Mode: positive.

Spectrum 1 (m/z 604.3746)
55.0547  16 C4H7+
59.0497  20 C3H7O+
67.0546  14 C5H7+
69.0702  10 C5H9+
71.0857  12 C5H11+
81.0701  24 C6H9+
83.0495  12 C5H7O+
83.0857  16 C6H11+
93.0701  17 C7H9+
95.0856  28 C7H11+
97.1013  35 C7H13+
99.0804  17 C6H11O+
105.0702  11 C8H9+
107.0855  24 C8H11+
109.1013  32 C8H13+
119.0854  10 C9H11+
121.1012  10 C9H13+
125.0962  68
133.1012  17 C10H13+
135.1169  12 C10H15+
147.1166  10 C11H15+
149.0960  10 C10H13O+
151.1117  10 C10H15O+
155.1066  11 C9H15O2+
163.1114  13 C11H15O+
171.1021  11 C9H15O3+
177.1271  24 C12H17O+
189.1124  49 C9H17O4+
207.1010  10 C12H15O3+
227.1279  100 C12H19O4+
228.1308  12
245.1382  54 C12H21O5+
253.1424  14 C14H21O4+
399.2373  14 C21H35O7+
425.3428  11 C29H45O2+
447.3461  11 C28H47O4+
Assignment: Ion formula probably C30H54NO11+. It comes off at 4.0 min.

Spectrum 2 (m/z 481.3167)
57.0704  12 C4H9+
67.0547  10 C5H7+
69.0702  13 C5H9+
71.0496  8 C4H7O+
71.0858  16 C5H11+
81.0701  21 C6H9+
83.0493  7 C5H7O+
83.0858  15 C6H11+
85.0651  7 C5H9O+
89.0598  7
93.0702  14 C7H9+
95.0857  23 C7H11+
97.1014  10 C7H13+
99.0440  10 C5H7O2+
99.0804  9 C6H11O+
107.0858  20 C8H11+
109.0650  10 C7H9O+
109.1013  18 C8H13+
111.0807  7 C7H11O+
119.0858  7 C9H11+
121.1014  15 C9H13+
123.0808  8
125.0963  14
133.1013  10 C10H13+
135.1169  10 C10H15+
140.0685  8
145.1016  7 C11H13+
149.0963  9 C10H13O+
151.1125  7 C10H15O+
153.0914  7 C9H13O2+
155.1070  10 C9H15O2+
165.0914  9 C10H13O2+
308.2943  14
339.2903  54 C21H39O3+
340.2935  17
481.3158  100 precursor
Assignment: Ion formula probably C27H45O7+. This scan alone may not settle the call. It comes off at 4.1 min.

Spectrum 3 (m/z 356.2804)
55.0548  26 C4H7+
57.0704  29 C4H9+
67.0546  55 C5H7+
69.0703  43 C5H9+
71.0495  29 C4H7O+
71.0859  22 C5H11+
79.0545  33 C6H7+
81.0701  96 C6H9+
83.0858  35 C6H11+
85.0650  22 C5H9O+
93.0700  55 C7H9+
95.0856  73 C7H11+
97.0649  26 C6H9O+
97.1013  48 C7H13+
99.0806  20 C6H11O+
105.0700  17 C8H9+
107.0856  54 C8H11+
109.0650  22 C7H9O+
109.1013  67 C8H13+
119.0859  20 C9H11+
121.1013  63 C9H13+
123.1169  19 C9H15+
125.0962  27
133.1013  19 C10H13+
135.1171  38 C10H15+
139.1118  30 C9H15O+
145.1016  16 C11H13+
147.1169  18 C11H15+
149.1326  32 C11H17+
153.1276  34 C10H17O+
161.1326  16 C12H17+
167.1431  26 C11H19O+
261.2215  19 C18H29O+ loss of C2H9NO3
303.2316  30 C20H31O2+ loss of 2 H2O + NH3
321.2428  100 C20H33O3+ loss of H2O + NH3
322.2457  23
Assignment: C20H38NO4+; most likely C20H34O4 as [M+NH4]+. No structure assigned. It comes off at 4.1 min.

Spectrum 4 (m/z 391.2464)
55.0547  1 C4H7+
57.0704  4 C4H9+
67.0547  1 C5H7+
69.0704  2 C5H9+
71.0494  1 C4H7O+
71.0859  5 C5H11+
81.0701  3 C6H9+
83.0494  1 C5H7O+
83.0857  2 C6H11+
85.0649  1 C5H9O+
93.0699  2 C7H9+
95.0856  3 C7H11+
97.0649  1 C6H9O+
97.1012  1 C7H13+
99.0441  1 C5H7O2+
99.0805  2 C6H11O+
107.0855  1 C8H11+
109.0650  1 C7H9O+
109.1010  2 C8H13+
111.0807  1 C7H11O+
119.0857  1 C9H11+
121.1015  1
123.0803  1
125.0960  1
127.1118  1 C8H15O+
135.0806  1 C9H11O+
135.1170  1 C10H15+
149.0236  20 C8H5O3+
150.0270  2
151.1120  1 C10H15O+
153.0911  1 C9H13O2+
167.0342  2 C8H7O4+
249.1471  2
333.1514  2
373.2389  1
391.2463  100 precursor
Assignment: C21H36NaO5+; most likely C21H36O5 as [M+Na]+. No structure assigned. This scan alone may not settle the call. It comes off at 4.1 min.

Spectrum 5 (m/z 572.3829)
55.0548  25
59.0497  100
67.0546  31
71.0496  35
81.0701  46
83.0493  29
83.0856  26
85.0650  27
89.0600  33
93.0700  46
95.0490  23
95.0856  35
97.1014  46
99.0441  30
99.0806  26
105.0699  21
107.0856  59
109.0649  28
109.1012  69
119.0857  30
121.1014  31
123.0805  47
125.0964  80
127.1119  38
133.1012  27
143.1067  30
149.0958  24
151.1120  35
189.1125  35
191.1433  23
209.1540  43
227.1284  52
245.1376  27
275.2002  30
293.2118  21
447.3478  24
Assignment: Tentative formulas, best first: C30H54NO9+ 0.12. Small ions: 133.1012 C10H13+, 121.1014 C9H13+, 119.0857 C9H11+, 109.1012 C8H13+, 107.0856 C8H11+, 105.0699 C8H9+, 97.1014 C7H13+, 95.0856 C7H11+, 93.0700 C7H9+, 89.0600 C4H9O2+, 83.0856 C6H11+, 81.0701 C6H9+, 67.0546 C5H7+, 59.0497 C3H7O+, 55.0548 C4H7+. Possible markers: 89.0600 (polyethylene glycol unit). It comes off at 4.1 min.

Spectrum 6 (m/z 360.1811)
95.0855  3
105.0336  41 C7H5O+
163.0756  100 C10H11O2+
164.0790  10
Assignment: [M+NH4]+ of C20H22O5; best candidate, uncertain: Di(propylene glycol) dibenzoate, CC(COCC(C)OC(=O)c1ccccc1)OC(=O)c1ccccc1. It comes off at 4.2 min.
Structure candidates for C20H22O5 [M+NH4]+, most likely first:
  Di(propylene glycol) dibenzoate, CC(COCC(C)OC(=O)c1ccccc1)OC(=O)c1ccccc1 0.62
  2-(2-benzoyloxypropoxy)propyl benzoate, CC(COC(=O)c1ccccc1)OCC(C)OC(=O)c1ccccc1 0.14
  2-(1-benzoyloxypropan-2-yloxy)propyl benzoate, CC(COC(=O)c1ccccc1)OC(C)COC(=O)c1ccccc1 0.06
  3-(3-benzoyloxypropoxy)propyl benzoate, O=C(OCCCOCCCOC(=O)c1ccccc1)c1ccccc1 0.04
  none of these 0.14

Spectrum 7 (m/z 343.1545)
105.0336  73 C7H5O+
106.0369  5
163.0757  100 C10H11O2+
164.0790  11
Assignment: [M+H]+ of C20H22O5; best candidate, uncertain: Di(propylene glycol) dibenzoate, CC(COCC(C)OC(=O)c1ccccc1)OC(=O)c1ccccc1. It comes off at 4.3 min.
Structure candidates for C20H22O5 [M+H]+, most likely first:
  Di(propylene glycol) dibenzoate, CC(COCC(C)OC(=O)c1ccccc1)OC(=O)c1ccccc1 0.61
  2-(2-benzoyloxypropoxy)propyl benzoate, CC(COC(=O)c1ccccc1)OCC(C)OC(=O)c1ccccc1 0.11
  3-(3-benzoyloxypropoxy)propyl benzoate, O=C(OCCCOCCCOC(=O)c1ccccc1)c1ccccc1 0.10
  2-(1-benzoyloxypropan-2-yloxy)propyl benzoate, CC(COC(=O)c1ccccc1)OC(C)COC(=O)c1ccccc1 0.09
  none of these 0.09

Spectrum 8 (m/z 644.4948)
57.0704  39 C4H9+
69.0702  4
71.0859  35 C5H11+
73.0651  7 C4H9O+
83.0857  3
85.1014  29 C6H13+
87.0442  9 C4H7O2+
89.0598  100 C4H9O2+
90.0631  4
97.1013  6 C7H13+
99.1170  6 C7H15+
111.1170  6 C8H15+
113.1327  3
117.0911  8 C6H13O2+
133.0861  62 C6H13O3+
177.1124  18 C8H17O4+
221.1387  3
447.3477  4
Assignment: [M+NH4]+ of C32H66O11; a weak lead is CCCCCCCCCCCCOCCOCCOCCOCCOCCOCCOCCOCCOCCOCCO or something close to it. It comes off at 4.3 min.
Structure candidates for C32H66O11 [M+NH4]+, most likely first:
  CCCCCCCCCCCCOCCOCCOCCOCCOCCOCCOCCOCCOCCOCCO 0.54
  none of these 0.46

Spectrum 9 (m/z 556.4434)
57.0704  45 C4H9+
69.0703  4 C5H9+
71.0859  39 C5H11+
73.0651  6 C4H9O+
83.0857  3
85.1014  30 C6H13+
87.0442  6 C4H7O2+
89.0599  100 C4H9O2+
90.0631  4
97.1013  6 C7H13+
99.1170  7 C7H15+
111.1170  5 C8H15+
113.1325  3
117.0912  5 C6H13O2+
133.0861  60 C6H13O3+
134.0894  3
177.1124  19 C8H17O4+
221.1385  4
371.2283  5 C16H35O9+
539.4151  4 C28H59O9+ loss of NH3
Assignment: [M+NH4]+ of C28H58O9; probably Octaethylene glycol monododecyl ether, CCCCCCCCCCCCOCCOCCOCCOCCOCCOCCOCCOCCO or a near isomer. It comes off at 4.3 min.
Structure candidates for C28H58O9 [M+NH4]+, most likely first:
  Octaethylene glycol monododecyl ether, CCCCCCCCCCCCOCCOCCOCCOCCOCCOCCOCCOCCO 0.74
  none of these 0.26

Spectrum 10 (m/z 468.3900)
57.0704  50 C4H9+
69.0703  8 C5H9+
71.0859  41 C5H11+
73.0651  3
83.0857  7 C6H11+
85.1014  34 C6H13+
87.0442  3
89.0598  100
90.0631  4
97.1013  11 C7H13+
99.1169  6 C7H15+
111.1170  7 C8H15+
133.0861  57
134.0894  3
177.1124  19
283.1750  17 C12H27O7+
447.3474  4
451.3636  14 C24H51O7+ loss of NH3
452.3665  5
Assignment: [M+NH4]+ of C24H50O7; a weak lead is Hexaethylene glycol monododecyl ether, CCCCCCCCCCCCOCCOCCOCCOCCOCCOCCO or something close to it. It comes off at 4.4 min.
Structure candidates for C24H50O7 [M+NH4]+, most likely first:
  Hexaethylene glycol monododecyl ether, CCCCCCCCCCCCOCCOCCOCCOCCOCCOCCO 0.57
  none of these 0.43

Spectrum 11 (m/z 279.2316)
55.0548  5 C4H7+
57.0704  33 C4H9+
67.0546  39 C5H7+
69.0703  12 C5H9+
71.0859  10 C5H11+
79.0545  6 C6H7+
81.0701  54 C6H9+
82.0734  4
83.0858  6 C6H11+
93.0701  10 C7H9+
95.0857  47 C7H11+
96.0890  4
97.1013  4 C7H13+
99.0805  6 C6H11O+
107.0856  9 C8H11+
109.1014  41 C8H13+
119.0857  5 C9H11+
121.1014  10 C9H13+
123.1170  20 C9H15+
127.1119  14 C8H15O+
135.1170  10 C10H15+
137.1328  5 C10H17+
139.1120  6 C9H15O+
147.1168  4 C11H15+
149.0236  100
149.1325  4
150.0270  11
151.1114  4
153.1274  3
163.1123  3
169.1225  36 C10H17O2+
170.1261  5
173.1329  3
183.1381  10 C11H19O2+ loss of C7H12
261.2212  5 C18H29O+ loss of H2O
279.2317  28 precursor
Assignment: The ion is C18H31O2+. Class: Fatty Acyls. It comes off at 4.4 min.

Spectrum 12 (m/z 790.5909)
57.0704  41 C4H9+
69.0703  6 C5H9+
71.0859  40 C5H11+
73.0651  8 C4H9O+
83.0857  3
85.1014  26 C6H13+
87.0442  15 C4H7O2+
89.0599  100 C4H9O2+
90.0631  4
97.1014  3
99.1169  4
111.1169  4 C8H15+
117.0911  9 C6H13O2+
131.0705  4 C6H11O3+
133.0861  55 C6H13O3+
177.1124  15 C8H17O4+
447.3479  4
Assignment: C39H84NO14+; most likely C39H80O14 as [M+NH4]+. No structure assigned. It comes off at 4.4 min.
Structure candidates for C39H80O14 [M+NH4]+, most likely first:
  CCCCCCCCCCCCCOCCOCCOCCOCCOCCOCCOCCOCCOCCOCCOCCOCCOCCO 0.26
  CC(C)CCCCCCCCCCOCCOCCOCCOCCOCCOCCOCCOCCOCCOCCOCCOCCOCCO 0.05
  none of these 0.69

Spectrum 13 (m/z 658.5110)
57.0704  45 C4H9+
69.0703  6 C5H9+
71.0859  42 C5H11+
73.0651  6 C4H9O+
83.0858  4
85.1014  28 C6H13+
87.0442  10 C4H7O2+
89.0598  100 C4H9O2+
90.0631  4
97.1013  3
99.1169  4 C7H15+
111.1170  4
113.1326  3
117.0911  7 C6H13O2+
133.0861  61 C6H13O3+
134.0895  3
177.1124  17 C8H17O4+
221.1389  3
Assignment: [M+NH4]+ of C33H68O11; a weak lead is C13-Alcohol-10-ethoxylate, CCCCCCCCCCCCCOCCOCCOCCOCCOCCOCCOCCOCCOCCOCCO or something close to it. It comes off at 4.5 min.
Structure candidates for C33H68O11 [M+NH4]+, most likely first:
  C13-Alcohol-10-ethoxylate, CCCCCCCCCCCCCOCCOCCOCCOCCOCCOCCOCCOCCOCCOCCO 0.38
  CC(C)CCCCCCCCCCOCCOCCOCCOCCOCCOCCOCCOCCOCCOCCO 0.04
  none of these 0.58

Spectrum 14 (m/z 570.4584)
57.0704  47 C4H9+
69.0703  5 C5H9+
71.0859  46 C5H11+
73.0652  5 C4H9O+
83.0857  3
85.1014  31 C6H13+
87.0442  5 C4H7O2+
89.0599  100 C4H9O2+
90.0631  3
97.1014  3
99.1169  6 C7H15+
111.1169  4 C8H15+
113.1325  4 C8H17+
117.0911  5 C6H13O2+
133.0861  64 C6H13O3+
134.0894  4
177.1124  18 C8H17O4+
221.1386  4
371.2280  6 C16H35O9+
553.4317  4 C29H61O9+ loss of NH3
Assignment: [M+NH4]+ of C29H60O9; a weak lead is CCCCCCCCCCCCCOCCOCCOCCOCCOCCOCCOCCOCCO or something close to it. It comes off at 4.5 min.
Structure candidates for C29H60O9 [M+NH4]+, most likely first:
  CCCCCCCCCCCCCOCCOCCOCCOCCOCCOCCOCCOCCO 0.53
  CC(C)CCCCCCCCCCOCCOCCOCCOCCOCCOCCOCCOCCO 0.05
  CCCCCCCCCCCC(C)OCCOCCOCCOCCOCCOCCOCCOCCO 0.04
  none of these 0.38

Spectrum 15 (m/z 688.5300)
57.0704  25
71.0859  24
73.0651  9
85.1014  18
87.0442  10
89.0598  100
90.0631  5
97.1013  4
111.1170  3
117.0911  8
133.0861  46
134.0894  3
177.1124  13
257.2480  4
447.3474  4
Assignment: Small ions: 89.0598 C4H9O2+, 87.0442 C4H7O2+, 85.1014 C6H13+, 71.0859 C5H11+, 57.0704 C4H9+. Possible markers: 89.0598 (polyethylene glycol unit). It comes off at 4.5 min.

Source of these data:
Source: Homo sapiens
MS platform: Q Exactive
Study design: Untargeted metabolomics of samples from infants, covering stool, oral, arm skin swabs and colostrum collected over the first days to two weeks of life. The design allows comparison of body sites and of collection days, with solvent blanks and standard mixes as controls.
Run details: time: day 1; method: C18 reverse phase, positive ESI, Q Exactive; extract: ethanol-water (9:1); material: oral cavity swab
Keywords: SEED, untargeted metabolomics, fecal
